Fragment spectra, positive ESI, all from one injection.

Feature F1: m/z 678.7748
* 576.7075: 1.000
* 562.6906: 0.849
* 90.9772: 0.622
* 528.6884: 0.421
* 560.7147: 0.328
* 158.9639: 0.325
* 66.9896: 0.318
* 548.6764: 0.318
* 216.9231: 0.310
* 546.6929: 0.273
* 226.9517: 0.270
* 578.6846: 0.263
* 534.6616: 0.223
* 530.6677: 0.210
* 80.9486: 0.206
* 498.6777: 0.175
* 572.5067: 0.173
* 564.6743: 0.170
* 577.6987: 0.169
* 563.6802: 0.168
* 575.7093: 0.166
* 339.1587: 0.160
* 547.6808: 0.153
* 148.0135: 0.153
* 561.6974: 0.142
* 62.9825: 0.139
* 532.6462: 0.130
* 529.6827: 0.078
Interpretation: Likely inorganic or metal-containing ion. Estimated probability 0.80. tR 76.9 min.

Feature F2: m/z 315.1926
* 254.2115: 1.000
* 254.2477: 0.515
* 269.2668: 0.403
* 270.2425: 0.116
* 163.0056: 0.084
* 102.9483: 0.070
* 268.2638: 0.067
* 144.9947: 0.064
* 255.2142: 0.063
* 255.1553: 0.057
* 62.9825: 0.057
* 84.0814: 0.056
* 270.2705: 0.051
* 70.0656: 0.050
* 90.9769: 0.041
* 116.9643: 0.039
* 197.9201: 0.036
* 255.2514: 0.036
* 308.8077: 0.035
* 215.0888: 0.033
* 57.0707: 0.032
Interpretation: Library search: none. Formula: undetermined. Fragments with one fitting formula: 84.0814 C5H10N+, 70.0656 C4H8N+. tR 76.9 min.

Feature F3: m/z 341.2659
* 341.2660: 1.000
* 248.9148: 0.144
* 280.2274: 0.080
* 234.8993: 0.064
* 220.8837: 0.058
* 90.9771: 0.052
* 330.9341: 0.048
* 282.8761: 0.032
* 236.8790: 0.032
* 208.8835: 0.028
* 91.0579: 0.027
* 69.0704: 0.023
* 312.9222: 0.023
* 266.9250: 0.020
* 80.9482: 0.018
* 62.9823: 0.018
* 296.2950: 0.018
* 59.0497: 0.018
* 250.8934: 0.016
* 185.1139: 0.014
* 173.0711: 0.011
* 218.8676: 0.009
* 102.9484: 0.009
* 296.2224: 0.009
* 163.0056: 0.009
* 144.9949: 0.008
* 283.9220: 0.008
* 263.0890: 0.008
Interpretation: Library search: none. Formula: undetermined. Fragments with one fitting formula: 69.0704 C5H9+, 59.0497 C3H7O+. tR 76.9 min.

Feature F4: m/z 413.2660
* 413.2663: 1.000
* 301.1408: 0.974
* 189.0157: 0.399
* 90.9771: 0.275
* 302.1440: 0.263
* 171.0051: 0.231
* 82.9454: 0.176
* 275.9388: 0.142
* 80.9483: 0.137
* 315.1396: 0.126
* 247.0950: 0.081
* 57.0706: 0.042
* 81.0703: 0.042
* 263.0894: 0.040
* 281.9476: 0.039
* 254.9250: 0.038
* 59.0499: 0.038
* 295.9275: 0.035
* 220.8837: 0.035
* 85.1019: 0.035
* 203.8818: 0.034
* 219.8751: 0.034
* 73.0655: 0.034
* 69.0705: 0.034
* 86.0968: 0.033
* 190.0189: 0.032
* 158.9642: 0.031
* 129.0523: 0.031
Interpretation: Tentatively Diisooctyl phthalate, CC(C)CCCCCOC(=O)c1ccccc1C(=O)OCCCCCC(C)C or a related isomer (C24H38O4, [M+Na]+). Class: Benzene and substituted derivatives. Estimated probability 0.56. tR 76.9 min.
Peaks:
413.2663 C24H38NaO4+ precursor
301.1408 C16H22NaO4+
247.0950 C12H16NaO4+
189.0157 C8H6NaO4+
81.0703 C6H9+
57.0706 C4H9+
Chance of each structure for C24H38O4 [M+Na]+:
Diisooctyl phthalate, CC(C)CCCCCOC(=O)c1ccccc1C(=O)OCCCCCC(C)C: 0.26
Dioctyl Phthalate, CCCCCCCCOC(=O)c1ccccc1C(=O)OCCCCCCCC: 0.20
CCCCCCC(C)OC(=O)c1ccccc1C(=O)OC(C)CCCCCC: 0.05
2-O-(2-ethylhexyl) 1-O-octyl benzene-1,2-dicarboxylate, CCCCCCCCOC(=O)c1ccccc1C(=O)OCC(CC)CCCC: 0.03
none of these: 0.46

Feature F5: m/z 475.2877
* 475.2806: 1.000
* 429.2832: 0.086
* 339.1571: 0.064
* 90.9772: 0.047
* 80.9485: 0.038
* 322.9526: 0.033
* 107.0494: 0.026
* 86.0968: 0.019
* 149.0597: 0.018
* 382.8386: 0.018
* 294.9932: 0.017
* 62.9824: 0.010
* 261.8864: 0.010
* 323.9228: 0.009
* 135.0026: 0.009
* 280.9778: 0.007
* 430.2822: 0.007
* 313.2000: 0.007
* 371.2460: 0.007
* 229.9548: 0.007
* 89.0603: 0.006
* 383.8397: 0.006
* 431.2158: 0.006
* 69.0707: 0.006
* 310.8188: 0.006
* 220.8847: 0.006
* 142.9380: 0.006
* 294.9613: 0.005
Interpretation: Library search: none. Formula: undetermined. Losses from the precursor: CH2O2 to 429.2832. Fragments with one fitting formula: 107.0494 C7H7O+, 89.0603 C4H9O2+, 86.0968 C5H12N+. Commonly read as 86.0968 (leucine or isoleucine immonium), though other structures fit. tR 77.0 min.

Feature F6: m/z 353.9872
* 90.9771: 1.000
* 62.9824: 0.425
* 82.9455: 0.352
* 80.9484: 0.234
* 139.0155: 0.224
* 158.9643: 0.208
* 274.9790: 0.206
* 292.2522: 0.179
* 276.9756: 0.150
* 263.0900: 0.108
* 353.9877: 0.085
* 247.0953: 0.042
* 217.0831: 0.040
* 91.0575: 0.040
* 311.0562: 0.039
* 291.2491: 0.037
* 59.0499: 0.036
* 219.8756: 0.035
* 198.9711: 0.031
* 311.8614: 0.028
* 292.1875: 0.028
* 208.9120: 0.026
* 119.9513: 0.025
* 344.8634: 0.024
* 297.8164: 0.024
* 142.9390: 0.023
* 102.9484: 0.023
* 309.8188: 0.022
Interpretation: Likely inorganic or metal-containing ion. Estimated probability 0.80. tR 77.0 min.

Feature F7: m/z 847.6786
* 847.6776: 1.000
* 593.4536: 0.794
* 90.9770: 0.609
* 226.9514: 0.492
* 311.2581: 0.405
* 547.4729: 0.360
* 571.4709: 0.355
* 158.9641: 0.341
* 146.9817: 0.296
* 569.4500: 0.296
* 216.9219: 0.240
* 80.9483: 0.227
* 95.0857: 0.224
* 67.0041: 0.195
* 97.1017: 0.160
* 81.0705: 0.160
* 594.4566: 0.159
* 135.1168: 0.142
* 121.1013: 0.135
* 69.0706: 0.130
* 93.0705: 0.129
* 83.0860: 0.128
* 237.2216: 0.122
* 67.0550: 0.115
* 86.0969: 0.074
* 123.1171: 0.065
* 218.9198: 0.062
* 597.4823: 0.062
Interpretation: Ion formula probably C53H92NaO6+. tR 77.0 min.
Peaks:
847.6776 C53H92NaO6+ precursor
593.4536 C37H62NaO4+
571.4709 C35H64NaO4+
311.2581 C19H35O3+
237.2216 C16H29O+
135.1168 C10H15+
123.1171 C9H15+
121.1013 C9H13+
97.1017 C7H13+
95.0857 C7H11+
93.0705 C7H9+
83.0860 C6H11+
81.0705 C6H9+
69.0706 C5H9+
67.0550 C5H7+

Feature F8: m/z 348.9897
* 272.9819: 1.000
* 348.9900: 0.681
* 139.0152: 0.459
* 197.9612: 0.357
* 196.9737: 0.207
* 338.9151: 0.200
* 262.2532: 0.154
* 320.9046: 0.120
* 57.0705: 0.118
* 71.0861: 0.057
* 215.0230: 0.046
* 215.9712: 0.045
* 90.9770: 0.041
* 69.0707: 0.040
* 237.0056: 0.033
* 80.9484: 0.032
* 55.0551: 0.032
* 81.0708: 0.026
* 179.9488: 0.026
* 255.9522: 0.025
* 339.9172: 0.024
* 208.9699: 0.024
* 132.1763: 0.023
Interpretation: Tentatively Tris(1-chloro-2-propyl)phosphate, CC(CCl)OP(=O)(OC(C)CCl)OC(C)CCl (C9H18Cl3O4P, [M+Na]+). Class: Organic phosphoric acids and derivatives. Estimated probability 0.51. tR 77.0 min.
Peaks:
348.9900 C9H18Cl3NaO4P+ precursor
272.9819 C6H13Cl2NaO4P+
215.0230 C6H13ClO4P+
196.9737 C3H8ClNaO4P+
71.0861 C5H11+
57.0705 C4H9+
Chance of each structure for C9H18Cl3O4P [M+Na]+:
Tris(1-chloro-2-propyl)phosphate, CC(CCl)OP(=O)(OC(C)CCl)OC(C)CCl: 0.51
Tris(3-chloropropyl) phosphate, O=P(OCCCCl)(OCCCCl)OCCCCl: 0.08
Tris(2-chloropropyl) phosphate, CC(Cl)COP(=O)(OCC(C)Cl)OCC(C)Cl: 0.06
bis(1-chloropropan-2-yl) 2-chloropropyl phosphate, CC(Cl)COP(=O)(OC(C)CCl)OC(C)CCl: 0.04
none of these: 0.31

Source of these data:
Sample origin: Bathymodiolus gladius
Mass spectrometer: Q Exactive
Preparation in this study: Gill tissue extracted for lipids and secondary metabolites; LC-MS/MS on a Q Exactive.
Sample metadata: material: gill tissue
Dataset: Bathymodiolus comp
Repository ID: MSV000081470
